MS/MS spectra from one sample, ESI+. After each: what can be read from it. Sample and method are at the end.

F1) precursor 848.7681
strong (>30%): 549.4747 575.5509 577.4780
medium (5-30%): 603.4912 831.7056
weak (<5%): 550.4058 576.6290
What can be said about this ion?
The ion is C53H102NO6+. Elutes at 27.5 min.

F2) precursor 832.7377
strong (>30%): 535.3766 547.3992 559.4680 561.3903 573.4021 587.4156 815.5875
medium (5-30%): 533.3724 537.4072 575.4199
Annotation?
Tentative composition C52H98NO6+. Much of the strong signal is not assigned to this ion. Elutes at 26.9 min.

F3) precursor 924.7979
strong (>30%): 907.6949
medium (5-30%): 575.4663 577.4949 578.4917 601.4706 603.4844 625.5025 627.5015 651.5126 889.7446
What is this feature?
Tentative composition C59H106NO6+. Much of the strong signal is not assigned to this ion. Elutes at 27.4 min.

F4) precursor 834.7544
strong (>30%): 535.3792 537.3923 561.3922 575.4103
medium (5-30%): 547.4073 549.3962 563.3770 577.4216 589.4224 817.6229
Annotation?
The ion is C52H100NO6+. This scan alone may not settle the call. Much of the strong signal is not assigned to this ion. Elutes at 27.5 min.

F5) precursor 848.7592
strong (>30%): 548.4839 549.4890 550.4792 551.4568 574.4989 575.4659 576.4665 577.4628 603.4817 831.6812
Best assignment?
Tentative composition C53H100NO6+. The selected precursor is its M+2 isotope peak. Elutes at 27.1 min.

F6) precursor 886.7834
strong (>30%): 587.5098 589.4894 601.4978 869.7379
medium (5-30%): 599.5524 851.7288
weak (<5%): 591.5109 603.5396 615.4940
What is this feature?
The ion is C56H104NO6+. This scan alone may not settle the call. Much of the strong signal is not assigned to this ion. Elutes at 27.4 min.

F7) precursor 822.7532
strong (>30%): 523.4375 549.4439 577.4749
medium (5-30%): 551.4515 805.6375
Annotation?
Tentative composition C51H100NO6+. Much of the strong signal is not assigned to this ion. Elutes at 27.6 min.

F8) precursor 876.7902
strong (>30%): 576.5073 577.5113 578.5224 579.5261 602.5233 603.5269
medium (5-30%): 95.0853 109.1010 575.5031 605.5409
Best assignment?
Tentative composition C55H104NO6+. The selected precursor is its M+2 isotope peak. Elutes at 27.6 min.

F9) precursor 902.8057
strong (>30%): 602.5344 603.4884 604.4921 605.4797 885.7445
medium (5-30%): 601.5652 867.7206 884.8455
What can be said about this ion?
Tentative composition C57H106NO6+. The selected precursor is its M+2 isotope peak. Elutes at 27.6 min.

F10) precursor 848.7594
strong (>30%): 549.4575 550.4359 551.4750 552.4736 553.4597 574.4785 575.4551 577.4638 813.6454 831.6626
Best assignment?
Tentative composition C53H100NO6+. The selected precursor is its M+2 isotope peak. Elutes at 27.3 min.

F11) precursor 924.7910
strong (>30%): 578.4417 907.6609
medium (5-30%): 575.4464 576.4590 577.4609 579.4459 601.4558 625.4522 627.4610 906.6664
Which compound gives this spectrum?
The ion is C59H104NO6+. The selected precursor is its M+2 isotope peak. Elutes at 27.3 min.

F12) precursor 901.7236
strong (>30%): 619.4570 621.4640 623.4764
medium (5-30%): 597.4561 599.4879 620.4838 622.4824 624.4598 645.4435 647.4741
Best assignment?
The ion is C57H98NaO6+. This scan alone may not settle the call. Much of the strong signal is not assigned to this ion. Elutes at 26.9 min.

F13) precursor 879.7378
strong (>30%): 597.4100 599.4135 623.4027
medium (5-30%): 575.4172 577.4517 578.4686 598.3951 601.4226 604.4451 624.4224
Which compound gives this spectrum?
The ion is C55H100NaO6+. This scan alone may not settle the call. Elutes at 27.7 min.

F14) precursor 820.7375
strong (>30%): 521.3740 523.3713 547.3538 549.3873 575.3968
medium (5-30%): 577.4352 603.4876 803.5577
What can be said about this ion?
Tentative composition C51H98NO6+. This scan alone may not settle the call. Much of the strong signal is not assigned to this ion. Elutes at 27.2 min.

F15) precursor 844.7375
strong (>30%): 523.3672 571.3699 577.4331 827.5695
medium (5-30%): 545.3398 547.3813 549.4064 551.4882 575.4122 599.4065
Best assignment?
Tentative composition C53H98NO6+. Much of the strong signal is not assigned to this ion. Elutes at 27.1 min.

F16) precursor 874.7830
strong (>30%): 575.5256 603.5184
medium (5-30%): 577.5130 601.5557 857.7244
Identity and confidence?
Tentative composition C55H104NO6+. Elutes at 27.6 min.
Peak formulas, by exact mass: 575.5256 = C34H71O6+; 601.5557 = C40H73O3+

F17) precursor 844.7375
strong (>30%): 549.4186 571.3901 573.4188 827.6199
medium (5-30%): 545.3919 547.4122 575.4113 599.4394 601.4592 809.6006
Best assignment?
Tentative composition C53H98NO6+. This scan alone may not settle the call. Much of the strong signal is not assigned to this ion. Elutes at 26.9 min.

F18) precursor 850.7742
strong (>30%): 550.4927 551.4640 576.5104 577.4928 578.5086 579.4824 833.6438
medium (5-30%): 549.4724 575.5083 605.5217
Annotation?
The ion is C53H102NO6+. The selected precursor is its M+2 isotope peak. Elutes at 27.6 min.

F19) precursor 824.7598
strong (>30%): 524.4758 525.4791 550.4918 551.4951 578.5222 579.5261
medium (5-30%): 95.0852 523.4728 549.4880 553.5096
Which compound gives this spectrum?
The ion is C51H100NO6+. The selected precursor is its M+2 isotope peak. Elutes at 27.6 min.

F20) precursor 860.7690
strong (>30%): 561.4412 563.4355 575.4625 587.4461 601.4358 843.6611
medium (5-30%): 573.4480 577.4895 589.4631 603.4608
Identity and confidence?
Tentative composition C54H102NO6+. This scan alone may not settle the call. Much of the strong signal is not assigned to this ion. Elutes at 27.5 min.

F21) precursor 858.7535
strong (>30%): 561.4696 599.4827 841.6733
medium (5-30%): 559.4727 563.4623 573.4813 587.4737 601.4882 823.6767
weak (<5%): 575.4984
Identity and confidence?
Tentative composition C54H100NO6+. Much of the strong signal is not assigned to this ion. Elutes at 26.9 min.

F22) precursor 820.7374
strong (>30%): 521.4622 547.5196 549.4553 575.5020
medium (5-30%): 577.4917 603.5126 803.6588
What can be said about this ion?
Tentative composition C51H98NO6+. This scan alone may not settle the call. Elutes at 27.0 min.

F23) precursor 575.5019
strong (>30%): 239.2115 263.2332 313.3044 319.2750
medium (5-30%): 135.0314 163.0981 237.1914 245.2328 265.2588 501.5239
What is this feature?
Tentative composition C37H67O4+. Much of the strong signal is not assigned to this ion. Elutes at 27.6 min.

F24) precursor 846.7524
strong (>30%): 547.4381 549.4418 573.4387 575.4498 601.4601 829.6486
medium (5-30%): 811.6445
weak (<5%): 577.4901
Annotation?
The ion is C53H100NO6+. This scan alone may not settle the call. Elutes at 27.1 min.

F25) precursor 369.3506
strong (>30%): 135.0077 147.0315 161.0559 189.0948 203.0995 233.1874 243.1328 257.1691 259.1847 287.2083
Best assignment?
The ion is C27H45+. This scan alone may not settle the call. Much of the strong signal is not assigned to this ion. Elutes at 27.5 min.

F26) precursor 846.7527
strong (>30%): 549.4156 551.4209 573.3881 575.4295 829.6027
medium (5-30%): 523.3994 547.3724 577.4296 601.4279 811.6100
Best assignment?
Tentative composition C53H100NO6+. Much of the strong signal is not assigned to this ion. Elutes at 27.4 min.

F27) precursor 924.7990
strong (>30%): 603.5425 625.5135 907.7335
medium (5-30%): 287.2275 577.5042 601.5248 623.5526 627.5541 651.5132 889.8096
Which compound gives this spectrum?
The ion is C59H106NO6+. This scan alone may not settle the call. Elutes at 27.5 min.

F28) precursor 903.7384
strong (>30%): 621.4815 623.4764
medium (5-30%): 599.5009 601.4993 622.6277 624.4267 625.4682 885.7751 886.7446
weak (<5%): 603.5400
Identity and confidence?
The ion is C57H100NaO6+. This scan alone may not settle the call. Elutes at 27.2 min.

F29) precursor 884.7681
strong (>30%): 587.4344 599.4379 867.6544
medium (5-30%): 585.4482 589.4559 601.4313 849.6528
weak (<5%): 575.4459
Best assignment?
Tentative composition C56H102NO6+. Much of the strong signal is not assigned to this ion. Elutes at 27.0 min.

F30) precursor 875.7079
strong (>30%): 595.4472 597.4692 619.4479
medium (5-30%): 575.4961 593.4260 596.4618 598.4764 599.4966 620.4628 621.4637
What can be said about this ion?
The ion is C55H96NaO6+. This scan alone may not settle the call. Much of the strong signal is not assigned to this ion. Elutes at 26.9 min.

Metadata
Mass spectrometer: LTQ Velos ETD
Study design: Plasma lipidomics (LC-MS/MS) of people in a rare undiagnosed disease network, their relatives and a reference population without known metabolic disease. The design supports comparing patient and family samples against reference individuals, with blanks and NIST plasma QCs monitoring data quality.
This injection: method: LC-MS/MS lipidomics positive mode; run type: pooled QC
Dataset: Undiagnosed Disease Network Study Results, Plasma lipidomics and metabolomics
